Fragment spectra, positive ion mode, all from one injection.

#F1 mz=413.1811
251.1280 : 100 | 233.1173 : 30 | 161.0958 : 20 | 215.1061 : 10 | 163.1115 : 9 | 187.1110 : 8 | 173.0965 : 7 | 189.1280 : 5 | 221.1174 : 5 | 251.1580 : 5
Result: Ion C20H29O9+, likely [M+H]+ of C20H28O9; structure open. RT 8.6 min.

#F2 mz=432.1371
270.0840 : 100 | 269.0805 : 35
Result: The ion is C22H23O9+. The selected precursor is its M+1 isotope peak. RT 9.0 min.

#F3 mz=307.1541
219.1378 : 100 [C14H19O2+ (C3H4O3 lost)] | 247.1328 : 54 [C15H19O3+ (C2H4O2 lost)] | 261.1482 : 41 [C16H21O3+ (CH2O2 lost)] | 292.0733 : 11 | 191.1426 : 11 [C13H19O+] | 205.0855 : 9 [C12H13O3+] | 289.0859 : 8 | 191.0695 : 7 [C11H11O3+] | 247.0761 : 7 | 161.0962 : 7 [C11H13O+] | 274.0600 : 6 | 201.1280 : 6 | 127.0402 : 6 | 239.2358 : 5 | 182.8616 : 5
Result: Ion C17H23O5+, likely [M+H]+ of C17H22O5; structure open. Confidence 0.84. RT 9.4 min.

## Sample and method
Organism or sample type: Sorghum bicolor
Instrument: Orbitrap Fusion
Material: root
Method: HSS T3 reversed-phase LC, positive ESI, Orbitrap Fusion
Strain: accession PI29
Project: Sorghum Root Metabolomics
